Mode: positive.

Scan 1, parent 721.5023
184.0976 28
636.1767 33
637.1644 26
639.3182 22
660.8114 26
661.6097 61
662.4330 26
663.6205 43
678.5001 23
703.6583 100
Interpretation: Mass differences fit HNCO to 678.5001, C3H9N to 662.4330. Formula: undetermined. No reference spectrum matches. It comes off at 84.1 min.

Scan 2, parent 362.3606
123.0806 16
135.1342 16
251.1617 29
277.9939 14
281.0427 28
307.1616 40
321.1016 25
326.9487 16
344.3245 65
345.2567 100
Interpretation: By mass alone: 123.0806 C8H11O+. Formula: undetermined. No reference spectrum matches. It comes off at 36.4 min.

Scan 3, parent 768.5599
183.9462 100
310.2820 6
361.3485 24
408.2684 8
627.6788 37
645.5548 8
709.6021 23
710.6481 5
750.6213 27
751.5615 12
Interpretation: Tentative composition C40H81NO10P+. What was isolated is the M+2 isotope of that ion. It comes off at 50.0 min.

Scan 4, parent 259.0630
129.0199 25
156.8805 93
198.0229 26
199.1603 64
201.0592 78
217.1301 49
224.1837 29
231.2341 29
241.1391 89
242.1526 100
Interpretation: Formula: undetermined. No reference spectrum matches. It comes off at 36.9 min.

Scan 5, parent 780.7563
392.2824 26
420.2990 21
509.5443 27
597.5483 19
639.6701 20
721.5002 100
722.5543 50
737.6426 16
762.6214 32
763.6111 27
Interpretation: Tentative composition C53H98NO2+. This scan alone may not settle the call. Much of the strong signal is not assigned to this ion. It comes off at 76.8 min.

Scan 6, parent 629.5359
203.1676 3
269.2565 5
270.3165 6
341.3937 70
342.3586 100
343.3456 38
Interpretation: Tentative composition C41H71O4+. What was isolated is the M+2 isotope of that ion. It comes off at 50.1 min.

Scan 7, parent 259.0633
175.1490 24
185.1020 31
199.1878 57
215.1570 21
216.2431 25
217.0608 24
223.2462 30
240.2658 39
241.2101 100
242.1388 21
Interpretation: Formula: undetermined. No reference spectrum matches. It comes off at 30.4 min.

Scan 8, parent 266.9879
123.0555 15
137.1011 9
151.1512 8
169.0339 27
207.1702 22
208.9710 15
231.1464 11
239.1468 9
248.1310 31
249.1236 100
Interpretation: Likely inorganic or metal-containing ion. This scan alone may not settle the call. Estimated probability 0.78. It comes off at 31.3 min.

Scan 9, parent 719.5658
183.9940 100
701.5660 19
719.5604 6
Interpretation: Ranked ion formulas (unconfirmed): C39H80N2O7P+, score 0.08. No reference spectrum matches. It comes off at 48.8 min.

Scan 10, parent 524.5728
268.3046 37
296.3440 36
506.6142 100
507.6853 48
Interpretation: Tentative composition C35H74NO+. It comes off at 67.7 min.

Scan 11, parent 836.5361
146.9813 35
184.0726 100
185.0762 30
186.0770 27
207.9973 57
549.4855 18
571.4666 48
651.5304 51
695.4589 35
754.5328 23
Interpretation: Probably PS 40:6, C46H78NO10P, as [M+H]+. It comes off at 52.5 min.

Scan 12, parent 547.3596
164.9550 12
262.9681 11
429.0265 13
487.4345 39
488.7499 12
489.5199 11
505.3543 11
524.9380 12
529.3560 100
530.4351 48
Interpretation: Tentative composition C32H51O7+. It comes off at 31.4 min.

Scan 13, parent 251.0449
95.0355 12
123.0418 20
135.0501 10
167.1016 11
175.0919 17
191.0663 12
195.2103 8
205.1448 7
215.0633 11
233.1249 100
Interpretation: Formula: undetermined. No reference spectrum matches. It comes off at 19.1 min.

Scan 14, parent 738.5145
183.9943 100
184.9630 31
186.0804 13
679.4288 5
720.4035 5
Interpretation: Ranked ion formulas (unconfirmed): C38H78NO8P2+, score 0.33. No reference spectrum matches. It comes off at 35.9 min.

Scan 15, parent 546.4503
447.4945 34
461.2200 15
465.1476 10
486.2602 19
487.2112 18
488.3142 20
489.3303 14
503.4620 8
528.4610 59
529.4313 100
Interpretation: Tentative composition C34H60NO4+. This scan alone may not settle the call. It comes off at 79.6 min.

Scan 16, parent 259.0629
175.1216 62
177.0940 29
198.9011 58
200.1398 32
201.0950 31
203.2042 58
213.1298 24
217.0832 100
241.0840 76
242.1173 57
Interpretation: Formula: undetermined. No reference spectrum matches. It comes off at 38.5 min.

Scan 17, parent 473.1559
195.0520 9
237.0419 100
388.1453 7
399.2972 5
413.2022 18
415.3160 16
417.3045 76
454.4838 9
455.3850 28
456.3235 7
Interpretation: Tentative composition C23H26ClN4O5+. It comes off at 78.4 min.

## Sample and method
Organism: Homo sapiens
MS platform: LTQ Orbitrap Velos
Preparation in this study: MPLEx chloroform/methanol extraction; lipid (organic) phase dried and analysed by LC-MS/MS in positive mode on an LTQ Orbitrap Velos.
This injection: material: Calu-3 2B4 cells; treatment: MERS-CoV delta35 mutant infection; time: 0 hours; method: lipidomics, positive mode
Study: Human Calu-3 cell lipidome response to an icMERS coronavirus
